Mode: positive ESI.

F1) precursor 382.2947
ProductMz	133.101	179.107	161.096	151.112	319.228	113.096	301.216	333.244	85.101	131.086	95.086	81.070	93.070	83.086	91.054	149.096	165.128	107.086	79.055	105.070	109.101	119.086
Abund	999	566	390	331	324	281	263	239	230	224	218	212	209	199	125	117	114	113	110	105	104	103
Tentative composition C22H40NO4+. Confidence 0.81. Eluted at 4.6 min.
Peak formulas, by exact mass: 79.055: C6H7+; 81.070: C6H9+; 83.086: C6H11+; 85.101: C6H13+; 91.054: C7H7+; 93.070: C7H9+; 95.086: C7H11+; 105.070: C8H9+; 107.086: C8H11+; 109.101: C8H13+; 113.096: C7H13O+; 119.086: C9H11+; 131.086: C10H11+; 133.101: C10H13+; 149.096: C10H13O+; 151.112: C10H15O+; 161.096: C11H13O+; 165.128: C11H17O+; 179.107: C11H15O2+; 301.216: C20H29O2+; 319.228: C20H31O3+; 333.244: C21H33O3+

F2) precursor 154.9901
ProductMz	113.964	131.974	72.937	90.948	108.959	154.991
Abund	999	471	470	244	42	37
Reads as inorganic or metal-containing ion. Confidence 0.80. Eluted at 4.6 min.

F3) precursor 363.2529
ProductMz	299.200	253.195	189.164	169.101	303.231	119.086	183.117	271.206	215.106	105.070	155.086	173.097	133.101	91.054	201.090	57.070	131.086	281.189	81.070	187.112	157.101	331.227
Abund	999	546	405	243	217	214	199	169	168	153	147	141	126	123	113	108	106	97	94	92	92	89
Ion C22H35O4+, likely [M+H]+ of C22H34O4; structure open. Confidence 0.72. Eluted at 4.6 min.
Peak formulas, by exact mass: 57.070: C4H9+; 81.070: C6H9+; 91.054: C7H7+; 105.070: C8H9+; 119.086: C9H11+; 131.086: C10H11+; 133.101: C10H13+; 155.086: C12H11+; 157.101: C12H13+; 169.101: C13H13+; 173.097: C12H13O+; 183.117: C14H15+; 187.112: C13H15O+; 189.164: C14H21+; 253.195: C19H25+; 271.206: C19H27O+; 281.189: C20H25O+; 299.200: C20H27O2+; 303.231: C20H31O2+; 331.227: C21H31O3+

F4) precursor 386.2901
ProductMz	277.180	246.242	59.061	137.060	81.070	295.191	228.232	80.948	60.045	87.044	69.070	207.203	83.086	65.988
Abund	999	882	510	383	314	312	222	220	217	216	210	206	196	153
Tentative composition C21H40NO5+. Confidence 0.76. Eluted at 4.7 min.
Peak formulas, by exact mass: 60.045: C2H6NO+; 69.070: C5H9+; 81.070: C6H9+; 83.086: C6H11+; 87.044: C4H7O2+; 137.060: C8H9O2+; 228.232: C14H30NO+; 246.242: C14H32NO2+
Ranked candidates: Carboprost, CCCCCC(C)(O)C=CC1C(O)CC(O)C1CC=CCCCC(=O)O as [M+NH4]+ (30%); Mycestericin B, CCCCCCC(O)CCCCCCC=CCC(O)C(O)C(N)(CO)C(=O)O as [M+H-H2O]+ (6%); other (64%)

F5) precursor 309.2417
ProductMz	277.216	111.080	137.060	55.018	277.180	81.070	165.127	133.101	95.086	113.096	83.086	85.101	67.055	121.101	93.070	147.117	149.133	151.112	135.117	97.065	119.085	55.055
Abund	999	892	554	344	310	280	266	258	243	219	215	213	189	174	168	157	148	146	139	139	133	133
Ion C19H33O3+, likely [M+H]+ of C19H32O3; structure open. Confidence 0.94. Eluted at 4.7 min.
Peak formulas, by exact mass: 55.018: C3H3O+; 55.055: C4H7+; 67.055: C5H7+; 81.070: C6H9+; 83.086: C6H11+; 85.101: C6H13+; 93.070: C7H9+; 95.086: C7H11+; 97.065: C6H9O+; 111.080: C7H11O+; 113.096: C7H13O+; 119.085: C9H11+; 121.101: C9H13+; 133.101: C10H13+; 135.117: C10H15+; 137.060: C8H9O2+; 147.117: C11H15+; 149.133: C11H17+; 151.112: C10H15O+; 165.127: C11H17O+; 277.216: C18H29O2+
Ranked candidates for C19H32O3 [M+H]+: CCCCCCC1C=CC(=O)C1CCCCCCC(=O)OC (10%); other (90%)

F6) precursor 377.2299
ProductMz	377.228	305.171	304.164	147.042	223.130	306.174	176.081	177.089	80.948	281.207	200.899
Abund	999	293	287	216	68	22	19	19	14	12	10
Ion C20H34NaO5+, likely [M+Na]+ of C20H34O5; structure open. Confidence 0.82. Eluted at 4.8 min.
Peak formulas, by exact mass: 147.042: C7H8NaO2+; 177.089: C9H14NaO2+; 223.130: C11H20NaO3+; 281.207: C15H30NaO3+; 304.164: C16H25NaO4+•; 305.171: C16H26NaO4+; 377.228: C20H34NaO5+ precursor

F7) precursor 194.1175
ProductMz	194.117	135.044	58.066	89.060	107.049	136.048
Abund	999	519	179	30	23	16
Ion C11H16NO2+, likely [M]+ of C11H16NO2; structure open. Confidence 0.88. Eluted at 4.8 min.
Peak formulas, by exact mass: 58.066: C3H8N+; 107.049: C7H7O+; 135.044: C8H7O2+; 194.117: C11H16NO2+ precursor
Ranked candidates for C11H16NO2 [M]+: (4-carboxyphenyl)methyl-trimethylazanium, C[N+](C)(C)Cc1ccc(C(=O)O)cc1 (57%); (3-carboxyphenyl)methyl-trimethylazanium, C[N+](C)(C)Cc1cccc(C(=O)O)c1 (6%); other (37%)

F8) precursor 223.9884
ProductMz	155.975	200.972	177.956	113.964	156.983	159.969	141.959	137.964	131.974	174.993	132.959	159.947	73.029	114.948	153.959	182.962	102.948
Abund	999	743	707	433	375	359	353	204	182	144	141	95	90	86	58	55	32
Reads as inorganic or metal-containing ion. Confidence 0.80. Eluted at 4.8 min.

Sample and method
Source given for the study: environmental samples
Acquired on: Q Exactive
Preparation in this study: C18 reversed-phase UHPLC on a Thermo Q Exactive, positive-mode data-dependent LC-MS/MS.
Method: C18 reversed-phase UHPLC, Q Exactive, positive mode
Dataset: EMP 500 Metabolomics
